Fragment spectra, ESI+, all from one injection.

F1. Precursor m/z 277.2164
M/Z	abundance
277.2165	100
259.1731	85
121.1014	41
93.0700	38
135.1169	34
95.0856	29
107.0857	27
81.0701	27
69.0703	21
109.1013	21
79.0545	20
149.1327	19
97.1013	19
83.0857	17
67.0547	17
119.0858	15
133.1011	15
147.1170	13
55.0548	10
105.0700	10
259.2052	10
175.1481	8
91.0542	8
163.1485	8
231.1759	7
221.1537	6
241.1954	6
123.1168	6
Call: Ion formula C18H29O2+; adduct and structure open. Retention time: 8.8 min.
Peak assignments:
  55.0548 C4H7+
  67.0547 C5H7+
  69.0703 C5H9+
  79.0545 C6H7+
  81.0701 C6H9+
  83.0857 C6H11+
  91.0542 C7H7+
  93.0700 C7H9+
  95.0856 C7H11+
  97.1013 C7H13+
  105.0700 C8H9+
  107.0857 C8H11+
  109.1013 C8H13+
  119.0858 C9H11+
  121.1014 C9H13+
  123.1168 C9H15+
  133.1011 C10H13+
  135.1169 C10H15+
  147.1170 C11H15+
  149.1327 C11H17+
  163.1485 C12H19+
  175.1481 C13H19+
  221.1537 C14H21O2+ (loss of C4H8)
  241.1954 C18H25+ (loss of 2 H2O)
  259.2052 C18H27O+ (loss of H2O)
  277.2165 precursor

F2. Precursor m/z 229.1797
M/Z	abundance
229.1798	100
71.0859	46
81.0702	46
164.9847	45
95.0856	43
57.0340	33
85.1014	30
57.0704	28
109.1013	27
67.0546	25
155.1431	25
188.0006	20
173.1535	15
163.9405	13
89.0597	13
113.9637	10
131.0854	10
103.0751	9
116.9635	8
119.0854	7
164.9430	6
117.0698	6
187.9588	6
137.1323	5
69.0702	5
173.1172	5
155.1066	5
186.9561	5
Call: Likely the lipid MG 10:0 (C13H26O4, [M+H-H2O]+). Retention time: 10.0 min.
Peak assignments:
  57.0340 C3H5O+
  57.0704 C4H9+
  67.0546 C5H7+
  69.0702 C5H9+
  71.0859 C5H11+
  81.0702 C6H9+
  85.1014 C6H13+
  95.0856 C7H11+
  103.0751 C5H11O2+
  109.1013 C8H13+
  117.0698 C9H9+
  119.0854 C9H11+
  131.0854 C10H11+ (loss of C3H14O3)
  137.1323 C10H17+ (loss of C3H8O3)
  155.1066 C9H15O2+ (loss of C4H10O)
  155.1431 C10H19O+ (loss of C3H6O2)
  173.1172 C9H17O3+ (loss of C4H8)
  173.1535 C10H21O2+ (loss of C3H4O)
  229.1798 precursor

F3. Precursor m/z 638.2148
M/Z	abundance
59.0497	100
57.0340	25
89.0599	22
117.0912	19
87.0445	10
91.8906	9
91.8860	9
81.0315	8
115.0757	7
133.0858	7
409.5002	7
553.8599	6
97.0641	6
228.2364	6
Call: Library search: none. Ranked ion formulas (unconfirmed): C30H37N3NaO9S+ (74% of fragment height). Low-mass fragments fit 133.0858 C6H13O3+, 117.0912 C6H13O2+, 115.0757 C6H11O2+, 89.0599 C4H9O2+, 87.0445 C4H7O2+, 59.0497 C3H7O+, 57.0340 C3H5O+. Often a marker: 89.0599 (polyethylene glycol unit); isomers are possible. Retention time: 12.7 min.

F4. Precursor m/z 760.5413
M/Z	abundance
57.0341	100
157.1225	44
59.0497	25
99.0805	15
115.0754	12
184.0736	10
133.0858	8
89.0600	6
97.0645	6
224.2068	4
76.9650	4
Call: Best ion formula, uncertain: C37H78NO14+. Retention time: 10.5 min.
Peak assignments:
  57.0341 C3H5O+
  59.0497 C3H7O+
  89.0600 C4H9O2+
  97.0645 C6H9O+
  99.0805 C6H11O+
  115.0754 C6H11O2+
  133.0858 C6H13O3+
  157.1225 C9H17O2+

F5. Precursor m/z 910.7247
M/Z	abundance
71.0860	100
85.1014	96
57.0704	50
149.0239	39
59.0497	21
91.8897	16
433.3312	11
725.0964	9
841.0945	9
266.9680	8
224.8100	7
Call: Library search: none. No confident formula. Low-mass fragments fit 85.1014 C6H13+, 71.0860 C5H11+, 59.0497 C3H7O+, 57.0704 C4H9+. Retention time: 13.0 min.

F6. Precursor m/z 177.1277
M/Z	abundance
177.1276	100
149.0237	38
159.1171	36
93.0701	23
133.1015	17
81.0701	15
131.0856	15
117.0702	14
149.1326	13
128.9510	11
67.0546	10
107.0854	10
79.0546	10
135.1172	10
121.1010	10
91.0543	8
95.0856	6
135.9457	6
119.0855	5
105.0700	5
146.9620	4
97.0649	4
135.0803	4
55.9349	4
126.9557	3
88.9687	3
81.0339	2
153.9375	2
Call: Ion formula C12H17O+; adduct and structure open. Retention time: 9.2 min.
Peak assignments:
  67.0546 C5H7+
  79.0546 C6H7+ (loss of C6H10O)
  81.0339 C5H5O+ (loss of C7H12)
  81.0701 C6H9+ (loss of C6H8O)
  91.0543 C7H7+ (loss of C5H10O)
  93.0701 C7H9+ (loss of C5H8O)
  95.0856 C7H11+ (loss of C5H6O)
  97.0649 C6H9O+ (loss of C6H8)
  105.0700 C8H9+ (loss of C4H8O)
  107.0854 C8H11+ (loss of C4H6O)
  117.0702 C9H9+ (loss of C3H8O)
  119.0855 C9H11+ (loss of C3H6O)
  121.1010 C9H13+ (loss of C3H4O)
  131.0856 C10H11+ (loss of C2H6O)
  133.1015 C10H13+ (loss of C2H4O)
  135.0803 C9H11O+ (loss of C3H6)
  135.1172 C10H15+ (loss of C2H2O)
  149.1326 C11H17+ (loss of CO)
  159.1171 C12H15+ (loss of H2O)
  177.1276 precursor

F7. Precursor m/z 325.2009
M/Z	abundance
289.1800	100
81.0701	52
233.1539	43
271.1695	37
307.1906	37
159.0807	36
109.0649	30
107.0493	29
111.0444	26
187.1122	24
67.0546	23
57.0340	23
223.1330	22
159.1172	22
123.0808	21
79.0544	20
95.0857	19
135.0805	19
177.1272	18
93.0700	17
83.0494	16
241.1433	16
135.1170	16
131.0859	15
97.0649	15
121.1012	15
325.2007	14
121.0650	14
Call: Ion formula C18H29O5+; adduct and structure open. This scan alone may not settle the call. Retention time: 9.2 min.
Peak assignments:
  57.0340 C3H5O+
  67.0546 C5H7+
  79.0544 C6H7+
  81.0701 C6H9+
  83.0494 C5H7O+
  93.0700 C7H9+
  95.0857 C7H11+
  97.0649 C6H9O+
  107.0493 C7H7O+
  109.0649 C7H9O+
  111.0444 C6H7O2+
  121.0650 C8H9O+
  121.1012 C9H13+
  123.0808 C8H11O+
  131.0859 C10H11+
  135.0805 C9H11O+
  135.1170 C10H15+
  159.0807 C11H11O+
  159.1172 C12H15+
  177.1272 C12H17O+
  223.1330 C13H19O3+
  233.1539 C15H21O2+ (loss of C3H8O3)
  241.1433 C13H21O4+ (loss of C5H8O)
  271.1695 C18H23O2+ (loss of 3 H2O)
  289.1800 C18H25O3+ (loss of 2 H2O)
  307.1906 C18H27O4+ (loss of H2O)
  325.2007 precursor

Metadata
Mass spectrometer: Q Exactive
Material: Burger
Extract: methanol-water 1:1
Method: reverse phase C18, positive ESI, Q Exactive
Data set: Burger ingredients common human diet
Keywords: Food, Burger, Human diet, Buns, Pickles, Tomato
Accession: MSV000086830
